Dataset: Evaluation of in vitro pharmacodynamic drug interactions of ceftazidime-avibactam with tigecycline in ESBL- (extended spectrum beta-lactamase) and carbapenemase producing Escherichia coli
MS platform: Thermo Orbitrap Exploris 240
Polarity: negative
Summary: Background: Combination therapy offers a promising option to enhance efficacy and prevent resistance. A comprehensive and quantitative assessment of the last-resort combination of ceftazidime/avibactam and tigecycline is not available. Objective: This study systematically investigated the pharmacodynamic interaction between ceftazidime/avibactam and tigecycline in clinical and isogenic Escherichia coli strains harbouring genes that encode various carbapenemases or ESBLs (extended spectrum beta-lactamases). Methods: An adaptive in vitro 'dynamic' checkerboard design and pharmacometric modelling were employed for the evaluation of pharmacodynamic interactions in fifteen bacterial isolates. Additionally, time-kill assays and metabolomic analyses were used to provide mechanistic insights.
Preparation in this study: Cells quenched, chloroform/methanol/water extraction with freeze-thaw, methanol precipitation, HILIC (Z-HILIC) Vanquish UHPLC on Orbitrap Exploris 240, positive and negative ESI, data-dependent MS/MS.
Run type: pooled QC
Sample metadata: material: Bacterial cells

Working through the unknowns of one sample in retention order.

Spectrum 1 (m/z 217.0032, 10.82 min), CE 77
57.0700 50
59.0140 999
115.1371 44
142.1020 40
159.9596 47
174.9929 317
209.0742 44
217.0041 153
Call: Precursor loses C2H2O to 174.9929. Tentative formulas, best first: C4H11O6P2- 0.18.

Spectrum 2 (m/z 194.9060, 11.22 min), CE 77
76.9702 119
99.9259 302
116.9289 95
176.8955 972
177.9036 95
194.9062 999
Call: Likely inorganic or metal-containing ion.

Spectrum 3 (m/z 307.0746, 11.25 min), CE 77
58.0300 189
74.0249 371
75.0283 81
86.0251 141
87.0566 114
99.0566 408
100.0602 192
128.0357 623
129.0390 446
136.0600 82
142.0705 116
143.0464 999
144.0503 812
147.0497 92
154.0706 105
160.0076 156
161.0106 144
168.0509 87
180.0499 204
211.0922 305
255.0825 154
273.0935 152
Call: Unknown. The spectrum may be mixed.

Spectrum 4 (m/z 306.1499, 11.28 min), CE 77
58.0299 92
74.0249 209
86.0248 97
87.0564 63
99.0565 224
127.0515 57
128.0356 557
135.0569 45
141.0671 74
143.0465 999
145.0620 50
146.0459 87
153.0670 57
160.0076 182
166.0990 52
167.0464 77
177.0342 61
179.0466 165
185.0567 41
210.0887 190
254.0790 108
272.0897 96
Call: Tentative formulas, best first: C12H24N3O4S- 0.11. The spectrum may be mixed.

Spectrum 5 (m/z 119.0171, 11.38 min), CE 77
59.9674 105
60.9754 158 CHOS- loss of C3H6O
66.0575 44
76.9701 728 CHO2S- loss of C3H6
94.9801 55
101.0068 74 C4H5OS- loss of H2O
119.0170 999 precursor
Call: Best ion formula, uncertain: C4H7O2S-. Likely class: Sulfonyls.

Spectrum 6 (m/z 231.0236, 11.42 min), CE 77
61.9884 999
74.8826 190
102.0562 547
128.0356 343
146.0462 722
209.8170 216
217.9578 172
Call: Unknown.

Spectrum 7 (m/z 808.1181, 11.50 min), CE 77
134.0478 813 C5H4N5-
158.9257 999
174.9810 208
272.9572 716
408.0116 860
411.1601 235
426.0252 373
540.0535 931
Call: Ion formula C23H37N7O17P3S-; adduct and structure open.

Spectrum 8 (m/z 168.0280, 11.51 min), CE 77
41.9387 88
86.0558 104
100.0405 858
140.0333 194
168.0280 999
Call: Reads as salt cluster ion (C5H7NO4Na-). A better scan would help confirm this.

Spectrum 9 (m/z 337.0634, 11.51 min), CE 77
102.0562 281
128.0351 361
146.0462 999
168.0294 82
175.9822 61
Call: Tentative formulas, best first: C9H13N4O10- 0.17.

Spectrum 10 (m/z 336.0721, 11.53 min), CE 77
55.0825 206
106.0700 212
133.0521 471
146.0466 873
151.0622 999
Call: Unassigned.

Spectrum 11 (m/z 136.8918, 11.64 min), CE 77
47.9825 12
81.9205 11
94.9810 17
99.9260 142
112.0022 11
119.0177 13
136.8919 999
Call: Likely inorganic or metal-containing ion.

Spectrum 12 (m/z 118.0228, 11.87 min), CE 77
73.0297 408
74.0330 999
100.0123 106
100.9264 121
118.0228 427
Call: Ion formula C4H5O4-; adduct and structure open. What was isolated is the M+1 isotope of that ion.

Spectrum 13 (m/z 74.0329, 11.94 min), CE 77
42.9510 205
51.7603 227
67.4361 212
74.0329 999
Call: Ion formula C3H5O2-; adduct and structure open. What was isolated is the M+1 isotope of that ion.

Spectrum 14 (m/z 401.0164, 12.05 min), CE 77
56.9693 66
78.9592 999 O3P-
136.0816 77
158.9260 275
255.1812 72
256.9622 114 C5H7O8P2-
308.2921 70
329.2973 85
Call: Tentatively TDP, Cc1cn(C2CC(O)C(COP(=O)(O)OP(=O)(O)O)O2)c(=O)[nH]c1=O (C10H16N2O11P2, [M-H]-). A better scan would help confirm this.
Chance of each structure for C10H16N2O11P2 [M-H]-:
TDP, Cc1cn(C2CC(O)C(COP(=O)(O)OP(=O)(O)O)O2)c(=O)[nH]c1=O 0.57
Thymidine-3',5'-diphosphate, Cc1cn(C2CC(OP(=O)(O)O)C(COP(=O)(O)O)O2)c(=O)[nH]c1=O 0.14
Cc1cn(C2CC(OP(=O)(O)OP(=O)(O)O)C(CO)O2)c(=O)[nH]c1=O 0.11
not listed 0.18

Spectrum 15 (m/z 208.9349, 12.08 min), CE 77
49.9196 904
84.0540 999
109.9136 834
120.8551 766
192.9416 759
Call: Likely inorganic or metal-containing ion.

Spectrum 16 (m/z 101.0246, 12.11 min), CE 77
42.4264 213
53.6573 199
57.0348 504 C3H5O- loss of CO2
101.0245 999 precursor
Call: C4H5O3-; most likely C4H6O3 as [M-H]-. No structure assigned. A better scan would help confirm this.
Chance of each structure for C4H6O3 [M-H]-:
Acetoacetic acid, CC(=O)CC(=O)O 0.14
Succinic acid semialdehyde, O=CCCC(=O)O 0.12
2-hydroxy-2-butenoic acid, CC=C(O)C(=O)O 0.04
Methylmalonic acid semialdehyde, CC(C=O)C(=O)O 0.03
not listed 0.67

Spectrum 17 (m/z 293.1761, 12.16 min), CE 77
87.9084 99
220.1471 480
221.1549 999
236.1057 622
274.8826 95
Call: Tentative formulas, best first: C17H25O4- 0.85.

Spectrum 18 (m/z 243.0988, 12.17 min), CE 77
85.5762 400
109.4133 347
114.0563 955 C5H8NO2-
132.6213 356
181.0990 584 C9H13N2O2- loss of CH2O3
199.1096 999 C9H15N2O3- loss of CO2
Call: [M-H]- of C10H16N2O5; a weak lead is Prolylglutamic acid, O=C(O)CCC(NC(=O)C1CCCN1)C(=O)O or something close to it. Likely class: Carboxylic acids and derivatives.
Chance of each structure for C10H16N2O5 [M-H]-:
Prolylglutamic acid, O=C(O)CCC(NC(=O)C1CCCN1)C(=O)O 0.54
not listed 0.46

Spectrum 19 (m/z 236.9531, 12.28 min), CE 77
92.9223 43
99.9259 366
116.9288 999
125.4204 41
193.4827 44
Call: Likely metal adduct ion.

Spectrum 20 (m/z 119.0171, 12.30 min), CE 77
59.9673 64
60.9754 127 CHOS- loss of C3H6O
76.9702 603 CHO2S- loss of C3H6
94.9806 55
119.0173 999 precursor
Call: Best ion formula, uncertain: C4H7O2S-. Likely class: Sulfonyls.

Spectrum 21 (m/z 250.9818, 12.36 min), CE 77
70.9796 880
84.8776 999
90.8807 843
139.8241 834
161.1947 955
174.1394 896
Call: Likely inorganic or metal-containing ion.

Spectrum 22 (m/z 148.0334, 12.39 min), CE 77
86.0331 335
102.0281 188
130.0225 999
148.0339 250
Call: Ion formula C5H7O5-; adduct and structure open. What was isolated is the M+1 isotope of that ion.
